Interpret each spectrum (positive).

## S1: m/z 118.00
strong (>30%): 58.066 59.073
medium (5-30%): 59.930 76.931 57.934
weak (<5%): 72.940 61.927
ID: Reads as inorganic or metal-containing ion. This scan alone may not settle the call. Retention 1092 s.

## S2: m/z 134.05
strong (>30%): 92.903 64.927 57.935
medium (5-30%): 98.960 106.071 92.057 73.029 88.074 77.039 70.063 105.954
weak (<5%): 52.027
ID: Reads as inorganic or metal-containing ion. Retention 1091 s.

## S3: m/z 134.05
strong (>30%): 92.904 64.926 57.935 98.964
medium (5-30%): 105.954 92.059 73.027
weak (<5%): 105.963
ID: Reads as inorganic or metal-containing ion. Retention 1094 s.

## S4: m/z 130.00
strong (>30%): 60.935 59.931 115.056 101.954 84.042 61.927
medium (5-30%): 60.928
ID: Reads as inorganic or metal-containing ion. This scan alone may not settle the call. Retention 1092 s.

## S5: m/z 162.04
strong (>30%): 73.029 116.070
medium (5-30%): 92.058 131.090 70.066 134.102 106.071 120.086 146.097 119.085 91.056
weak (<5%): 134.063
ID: Low-mass fragments fit 73.029 C3H5O2+. Retention 1091 s.

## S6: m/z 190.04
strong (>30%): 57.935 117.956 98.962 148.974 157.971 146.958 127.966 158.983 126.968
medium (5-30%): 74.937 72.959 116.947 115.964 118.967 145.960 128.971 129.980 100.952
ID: Reads as inorganic or metal-containing ion. Retention 1091 s.

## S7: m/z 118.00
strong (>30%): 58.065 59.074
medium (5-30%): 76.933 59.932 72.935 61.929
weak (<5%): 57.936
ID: Reads as inorganic or metal-containing ion. This scan alone may not settle the call. Retention 1094 s.

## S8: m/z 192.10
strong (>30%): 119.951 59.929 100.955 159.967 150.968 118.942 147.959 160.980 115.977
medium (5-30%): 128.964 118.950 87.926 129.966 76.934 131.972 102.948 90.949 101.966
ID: Reads as inorganic or metal-containing ion. Retention 1091 s.

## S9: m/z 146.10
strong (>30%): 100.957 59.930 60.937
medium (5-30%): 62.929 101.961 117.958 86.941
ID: Reads as inorganic or metal-containing ion. Retention 1091 s.

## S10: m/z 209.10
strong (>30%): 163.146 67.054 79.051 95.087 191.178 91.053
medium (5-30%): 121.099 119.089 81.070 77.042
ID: Reads as inorganic or metal-containing ion. This scan alone may not settle the call. Retention 1092 s.

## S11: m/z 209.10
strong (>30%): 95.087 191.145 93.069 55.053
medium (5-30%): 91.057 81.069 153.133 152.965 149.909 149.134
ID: Reads as inorganic or metal-containing ion. This scan alone may not settle the call. Retention 1095 s.

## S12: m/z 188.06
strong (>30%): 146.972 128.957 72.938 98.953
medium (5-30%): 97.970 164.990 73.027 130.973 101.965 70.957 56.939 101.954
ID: Reads as inorganic or metal-containing ion. This scan alone may not settle the call. Retention 1091 s.

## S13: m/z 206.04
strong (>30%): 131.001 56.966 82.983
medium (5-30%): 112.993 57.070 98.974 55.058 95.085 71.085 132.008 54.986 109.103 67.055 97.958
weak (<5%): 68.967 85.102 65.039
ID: Unknown. Retention 1094 s.

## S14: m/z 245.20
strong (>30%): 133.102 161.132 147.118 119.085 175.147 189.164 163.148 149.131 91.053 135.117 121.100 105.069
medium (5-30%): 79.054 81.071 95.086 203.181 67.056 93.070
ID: Reads as inorganic or metal-containing ion. This scan alone may not settle the call. Retention 1093 s.

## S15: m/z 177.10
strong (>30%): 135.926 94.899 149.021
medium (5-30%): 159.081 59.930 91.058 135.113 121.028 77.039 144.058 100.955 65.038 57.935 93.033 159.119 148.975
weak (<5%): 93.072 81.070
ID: No annotation. Retention 1094 s.

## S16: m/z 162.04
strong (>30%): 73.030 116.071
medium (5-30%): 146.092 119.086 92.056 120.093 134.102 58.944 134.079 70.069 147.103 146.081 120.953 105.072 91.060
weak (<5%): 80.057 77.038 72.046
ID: Not annotated. Retention 1093 s.

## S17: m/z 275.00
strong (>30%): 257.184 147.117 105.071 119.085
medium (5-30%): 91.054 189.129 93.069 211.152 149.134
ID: Reads as inorganic or metal-containing ion. This scan alone may not settle the call. Retention 1093 s.

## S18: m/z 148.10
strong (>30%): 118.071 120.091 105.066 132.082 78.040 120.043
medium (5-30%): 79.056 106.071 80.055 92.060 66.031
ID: Reads as inorganic or metal-containing ion. This scan alone may not settle the call. Retention 1091 s.

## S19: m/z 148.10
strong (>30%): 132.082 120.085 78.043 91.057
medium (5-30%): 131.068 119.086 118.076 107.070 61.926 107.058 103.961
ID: Reads as inorganic or metal-containing ion. This scan alone may not settle the call. Retention 1094 s.

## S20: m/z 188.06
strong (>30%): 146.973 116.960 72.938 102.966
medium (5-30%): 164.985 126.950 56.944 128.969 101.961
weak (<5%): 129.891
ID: Reads as inorganic or metal-containing ion. This scan alone may not settle the call. Retention 1093 s.

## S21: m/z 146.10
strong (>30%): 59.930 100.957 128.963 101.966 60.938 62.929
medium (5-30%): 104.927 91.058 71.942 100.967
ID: Reads as inorganic or metal-containing ion. Retention 1094 s.

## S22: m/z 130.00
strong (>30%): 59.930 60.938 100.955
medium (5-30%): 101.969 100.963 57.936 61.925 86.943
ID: Reads as inorganic or metal-containing ion. Retention 1095 s.

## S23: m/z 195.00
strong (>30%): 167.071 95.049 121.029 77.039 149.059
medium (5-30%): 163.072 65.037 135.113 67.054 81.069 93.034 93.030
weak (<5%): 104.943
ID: Unassigned. Retention 1095 s.

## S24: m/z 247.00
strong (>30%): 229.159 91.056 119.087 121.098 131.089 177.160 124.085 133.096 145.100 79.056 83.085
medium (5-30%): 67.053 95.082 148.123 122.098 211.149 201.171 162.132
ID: Reads as inorganic or metal-containing ion. This scan alone may not settle the call. Retention 1093 s.

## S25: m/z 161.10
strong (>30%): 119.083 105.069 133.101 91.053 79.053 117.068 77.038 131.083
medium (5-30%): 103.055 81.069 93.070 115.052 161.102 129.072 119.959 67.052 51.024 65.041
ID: No annotation. Retention 1092 s.

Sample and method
Organism or sample type: Mus musculus
Mass spectrometer: ABI Sciex 5600 TripleTOF
Study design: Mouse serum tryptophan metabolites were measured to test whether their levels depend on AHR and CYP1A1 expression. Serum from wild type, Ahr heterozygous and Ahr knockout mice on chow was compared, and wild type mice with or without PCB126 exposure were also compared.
Material: serum
Treatment: none (chow diet)
Genotype: Ahr heterozygous (Ahr+/-)
Sample: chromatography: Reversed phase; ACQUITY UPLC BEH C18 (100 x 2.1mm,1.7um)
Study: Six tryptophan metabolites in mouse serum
